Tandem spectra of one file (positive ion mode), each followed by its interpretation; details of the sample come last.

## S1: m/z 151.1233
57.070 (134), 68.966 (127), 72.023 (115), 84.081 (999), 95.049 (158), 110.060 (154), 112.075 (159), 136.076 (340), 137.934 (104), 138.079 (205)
Tentative composition C9H15N2+. Much of the strong signal is not assigned to this ion. Observed at 46 s.

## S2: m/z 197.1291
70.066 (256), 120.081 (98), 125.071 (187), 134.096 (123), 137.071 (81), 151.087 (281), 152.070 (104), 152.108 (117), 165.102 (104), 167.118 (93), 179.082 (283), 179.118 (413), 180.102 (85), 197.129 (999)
Ion C10H17N2O2+, likely [M+H]+ of C10H16N2O2; structure open. Estimated probability 0.80. Observed at 46 s.
Assigned peaks: 70.066 = C4H8N+ | 120.081 = C8H10N+ loss of C2H7NO2 | 125.071 = C6H9N2O+ loss of C4H8O | 134.096 = C9H12N+ loss of CH5NO2 | 137.071 = C7H9N2O+ loss of C3H8O | 151.087 = C8H11N2O+ loss of C2H6O | 152.070 = C8H10NO2+ loss of C2H7N | 152.108 = C9H14NO+ loss of CH3NO | 165.102 = C9H13N2O+ loss of CH4O | 167.118 = C9H15N2O+ loss of CH2O | 179.118 = C10H15N2O+ loss of H2O | 180.102 = C10H14NO2+ loss of NH3 | 197.129 = C10H17N2O2+ precursor

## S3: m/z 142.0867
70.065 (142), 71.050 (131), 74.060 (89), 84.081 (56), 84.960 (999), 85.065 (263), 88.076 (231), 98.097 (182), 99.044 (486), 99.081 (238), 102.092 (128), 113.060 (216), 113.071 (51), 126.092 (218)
Tentative composition C7H12NO2+. A better scan would help confirm this. Estimated probability 0.89. Observed at 47 s.
Assigned peaks: 70.065 = C4H8N+ loss of C3H4O2 | 71.050 = C4H7O+ loss of C3H5NO | 74.060 = C3H8NO+ loss of C4H4O | 84.081 = C5H10N+ loss of C2H2O2 | 85.065 = C5H9O+ loss of C2H3NO | 88.076 = C4H10NO+ loss of C3H2O | 98.097 = C6H12N+ loss of CO2 | 99.044 = C5H7O2+ loss of C2H5N | 99.081 = C6H11O+ loss of HNCO | 113.060 = C6H9O2+ loss of CH3N

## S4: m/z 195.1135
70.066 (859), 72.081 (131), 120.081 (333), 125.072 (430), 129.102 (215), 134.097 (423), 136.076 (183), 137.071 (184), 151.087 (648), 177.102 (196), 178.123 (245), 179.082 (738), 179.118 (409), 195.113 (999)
Ion C10H15N2O2+, likely [M+H]+ of C10H14N2O2; structure open. Estimated probability 0.75. Observed at 47 s.
Assigned peaks: 70.066 = C4H8N+ | 72.081 = C4H10N+ | 120.081 = C8H10N+ loss of C2H5NO2 | 125.072 = C6H9N2O+ loss of C4H6O | 129.102 = C6H13N2O+ loss of C4H2O | 134.097 = C9H12N+ loss of CH3NO2 | 136.076 = C8H10NO+ loss of C2H5NO | 137.071 = C7H9N2O+ loss of C3H6O | 151.087 = C8H11N2O+ loss of C2H4O | 177.102 = C10H13N2O+ loss of H2O | 179.082 = C9H11N2O2+ loss of CH4 | 195.113 = C10H15N2O2+ precursor
Ranked candidates for C10H14N2O2 [M+H]+: O=C1C2CCCN2C(=O)C2CCCN12, p=0.27 | other, p=0.73

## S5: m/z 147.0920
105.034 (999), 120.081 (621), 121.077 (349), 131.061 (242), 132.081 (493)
Tentative composition C9H11N2+. A better scan would help confirm this. Observed at 47 s.

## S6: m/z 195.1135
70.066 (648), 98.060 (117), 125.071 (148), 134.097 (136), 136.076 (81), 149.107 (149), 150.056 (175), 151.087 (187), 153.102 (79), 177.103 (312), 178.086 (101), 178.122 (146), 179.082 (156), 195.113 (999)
Ion C10H15N2O2+, likely [M+H]+ of C10H14N2O2; structure open. Estimated probability 0.85. Observed at 47 s.
Assigned peaks: 70.066 = C4H8N+ | 98.060 = C5H8NO+ loss of C5H7NO | 125.071 = C6H9N2O+ loss of C4H6O | 134.097 = C9H12N+ loss of CH3NO2 | 136.076 = C8H10NO+ loss of C2H5NO | 149.107 = C9H13N2+ loss of CH2O2 | 150.056 = C8H8NO2+ loss of C2H7N | 151.087 = C8H11N2O+ loss of C2H4O | 153.102 = C8H13N2O+ loss of C2H2O | 177.103 = C10H13N2O+ loss of H2O | 178.086 = C10H12NO2+ loss of NH3 | 179.082 = C9H11N2O2+ loss of CH4 | 195.113 = C10H15N2O2+ precursor
Ranked candidates for C10H14N2O2 [M+H]+: O=C1C2CCCN2C(=O)C2CCCN12, p=0.50 | C=CCC1NC(=O)C2CCCN2C1=O, p=0.05 | O=C1NC2(CCC2)C(=O)N2CCCC12, p=0.04 | other, p=0.41

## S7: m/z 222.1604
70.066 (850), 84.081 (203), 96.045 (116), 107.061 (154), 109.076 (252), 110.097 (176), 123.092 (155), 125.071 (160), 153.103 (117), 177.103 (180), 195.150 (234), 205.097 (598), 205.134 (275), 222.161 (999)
Composition C12H20N3O+; not identified further. A better scan would help confirm this. Estimated probability 0.94. Observed at 47 s.
Assigned peaks: 70.066 = C4H8N+ | 84.081 = C5H10N+ | 96.045 = C5H6NO+ | 107.061 = C6H7N2+ | 109.076 = C6H9N2+ | 110.097 = C7H12N+ | 123.092 = C7H11N2+ loss of C5H9NO | 125.071 = C6H9N2O+ loss of C6H11N | 153.103 = C8H13N2O+ loss of C4H7N | 177.103 = C10H13N2O+ loss of C2H7N | 195.150 = C11H19N2O+ loss of HCN | 205.134 = C12H17N2O+ loss of NH3 | 222.161 = C12H20N3O+ precursor

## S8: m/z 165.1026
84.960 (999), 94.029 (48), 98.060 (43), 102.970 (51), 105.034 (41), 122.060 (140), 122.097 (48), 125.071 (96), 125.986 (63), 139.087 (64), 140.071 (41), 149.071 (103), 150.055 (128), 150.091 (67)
Tentative composition C9H13N2O+. Much of the strong signal is not assigned to this ion. Observed at 48 s.

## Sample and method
Organism: Homo sapiens
Instrument: Q Exactive
Preparation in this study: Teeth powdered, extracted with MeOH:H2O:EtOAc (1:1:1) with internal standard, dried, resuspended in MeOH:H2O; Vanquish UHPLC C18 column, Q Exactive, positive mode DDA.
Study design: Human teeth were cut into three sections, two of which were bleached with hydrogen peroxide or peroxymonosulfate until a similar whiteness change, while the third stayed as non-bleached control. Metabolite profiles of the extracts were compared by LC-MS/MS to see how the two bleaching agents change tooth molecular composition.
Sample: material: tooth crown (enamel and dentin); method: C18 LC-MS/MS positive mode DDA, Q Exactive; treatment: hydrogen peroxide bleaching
Dataset: phase 3 300 human teeth samples
